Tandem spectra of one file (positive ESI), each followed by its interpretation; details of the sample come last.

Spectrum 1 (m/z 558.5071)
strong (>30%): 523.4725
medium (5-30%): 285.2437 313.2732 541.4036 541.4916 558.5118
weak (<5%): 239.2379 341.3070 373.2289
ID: Tentative composition C33H68NO5+. It comes off at 443 s.
Assigned peaks: m/z 285.2437 C17H33O3+; m/z 313.2732 C19H37O3+; m/z 523.4725 C33H63O4+ (loss of H2O + NH3); m/z 558.5118 precursor

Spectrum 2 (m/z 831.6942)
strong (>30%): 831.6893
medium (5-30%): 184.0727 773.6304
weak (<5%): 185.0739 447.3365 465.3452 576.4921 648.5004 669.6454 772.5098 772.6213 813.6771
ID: A weak lead: SM 42:1;O3, C47H95N2O7P, [M+H]+. Estimated probability 0.55. It comes off at 456 s.
Assigned peaks: m/z 184.0727 C5H15NO4P+; m/z 465.3452 C23H50N2O5P+; m/z 648.5004 C35H71NO7P+; m/z 831.6893 precursor

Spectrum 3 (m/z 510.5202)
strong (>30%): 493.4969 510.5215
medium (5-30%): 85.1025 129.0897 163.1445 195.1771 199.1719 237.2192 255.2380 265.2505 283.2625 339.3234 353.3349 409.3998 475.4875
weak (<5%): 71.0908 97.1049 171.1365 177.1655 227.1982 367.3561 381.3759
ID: Tentative composition C33H68NO2+. This scan alone may not settle the call. Estimated probability 0.85. It comes off at 457 s.
Assigned peaks: m/z 85.1025 C6H13+; m/z 283.2625 C18H35O2+; m/z 475.4875 C33H63O+ (loss of H2O + NH3); m/z 493.4969 C33H65O2+ (loss of NH3); m/z 510.5215 precursor

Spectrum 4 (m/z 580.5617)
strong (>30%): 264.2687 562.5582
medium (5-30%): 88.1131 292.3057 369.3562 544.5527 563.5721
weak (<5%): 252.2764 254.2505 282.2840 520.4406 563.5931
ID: Small ions: 88.1131 C5H14N+. Tentative formulas, best first: C37H74NO3+ 0.21. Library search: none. It comes off at 463 s.

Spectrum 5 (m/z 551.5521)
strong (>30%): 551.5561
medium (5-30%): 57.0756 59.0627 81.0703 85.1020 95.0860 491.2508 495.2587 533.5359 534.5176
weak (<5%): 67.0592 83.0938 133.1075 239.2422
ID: Small ions: 95.0860 C7H11+, 85.1020 C6H13+, 81.0703 C6H9+. No confident formula. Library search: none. It comes off at 466 s.

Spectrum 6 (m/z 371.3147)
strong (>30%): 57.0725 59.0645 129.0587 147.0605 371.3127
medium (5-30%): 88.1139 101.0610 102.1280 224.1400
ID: Small ions: 102.1280 C6H16N+, 101.0610 C5H9O2+. No confident formula. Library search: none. It comes off at 468 s.

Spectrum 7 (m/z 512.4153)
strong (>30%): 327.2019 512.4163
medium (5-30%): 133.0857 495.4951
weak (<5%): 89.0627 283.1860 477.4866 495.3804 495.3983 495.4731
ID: Tentative composition C26H58NO8+. This spectrum alone may not be enough to confirm it. Estimated probability 0.72. It comes off at 468 s.
Ranked candidates for C26H54O8 [M+NH4]+: Dodecylheptaglycol, CCCCCCCCCCCCOCCOCCOCCOCCOCCOCCOCCO 0.39; something else 0.61
Assigned peaks: m/z 133.0857 C6H13O3+; m/z 327.2019 C14H31O8+; m/z 512.4163 precursor

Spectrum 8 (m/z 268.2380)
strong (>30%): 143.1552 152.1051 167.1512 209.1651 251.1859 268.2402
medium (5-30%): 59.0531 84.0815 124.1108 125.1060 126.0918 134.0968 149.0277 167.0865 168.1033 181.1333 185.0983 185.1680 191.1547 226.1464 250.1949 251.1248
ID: Mass differences fit C3H9N to 209.1651. Small ions: 143.1552 C8H19N2+, 84.0815 C5H10N+. Possible markers: 84.0815 (lysine or pipecolate immonium). No confident formula. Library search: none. It comes off at 470 s.

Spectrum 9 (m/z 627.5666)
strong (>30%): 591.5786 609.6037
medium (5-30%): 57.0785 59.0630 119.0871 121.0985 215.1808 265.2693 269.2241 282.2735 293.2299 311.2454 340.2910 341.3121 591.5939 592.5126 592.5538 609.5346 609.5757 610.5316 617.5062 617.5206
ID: Tentative composition C37H75N2O5+. This ion alone may not settle the call. It comes off at 476 s.

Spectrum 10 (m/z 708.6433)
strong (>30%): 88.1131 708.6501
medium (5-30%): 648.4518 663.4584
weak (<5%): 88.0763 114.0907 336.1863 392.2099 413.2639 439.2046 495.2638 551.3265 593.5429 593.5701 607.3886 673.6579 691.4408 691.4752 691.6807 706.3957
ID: Small ions: 88.1131 C5H14N+, 88.0763 C4H10NO+. No confident formula. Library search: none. It comes off at 483 s.

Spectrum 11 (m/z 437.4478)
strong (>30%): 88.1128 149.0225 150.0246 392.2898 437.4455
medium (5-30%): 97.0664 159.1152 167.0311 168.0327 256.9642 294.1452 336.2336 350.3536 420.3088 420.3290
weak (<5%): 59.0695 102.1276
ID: Small ions: 97.0664 C6H9O+, 88.1128 C5H14N+. No confident formula. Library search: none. It comes off at 492 s.

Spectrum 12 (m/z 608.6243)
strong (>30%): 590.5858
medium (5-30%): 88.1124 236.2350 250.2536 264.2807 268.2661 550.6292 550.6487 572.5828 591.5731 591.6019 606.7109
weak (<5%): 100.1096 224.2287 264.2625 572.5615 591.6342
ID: Mass differences fit NH3 to 591.6019. Small ions: 88.1124 C5H14N+. No confident formula. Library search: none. It comes off at 494 s.

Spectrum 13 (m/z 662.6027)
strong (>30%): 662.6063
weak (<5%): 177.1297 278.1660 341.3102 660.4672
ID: Tentative composition C40H81NNaO4+. This ion alone may not settle the call. It comes off at 494 s.

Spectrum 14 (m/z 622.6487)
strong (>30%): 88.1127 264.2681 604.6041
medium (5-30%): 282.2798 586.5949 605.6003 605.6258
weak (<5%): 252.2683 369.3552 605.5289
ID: Tentative composition C41H84NO2+. This scan alone may not settle the call. It comes off at 499 s.

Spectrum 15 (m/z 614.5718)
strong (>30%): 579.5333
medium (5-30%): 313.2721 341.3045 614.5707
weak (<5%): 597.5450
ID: Likely formula C37H72O5 ([M+NH4]+, ion C37H76NO5+). Likely class: Glycerolipids. Estimated probability 0.91. It comes off at 504 s.
Assigned peaks: m/z 313.2721 C19H37O3+; m/z 341.3045 C21H41O3+; m/z 579.5333 C37H71O4+ (loss of H2O + NH3); m/z 614.5707 precursor

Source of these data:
Species: Mus musculus
Sample: health: diabetic; material: plasma; enos background: +/+; genotype: db/db
Dataset: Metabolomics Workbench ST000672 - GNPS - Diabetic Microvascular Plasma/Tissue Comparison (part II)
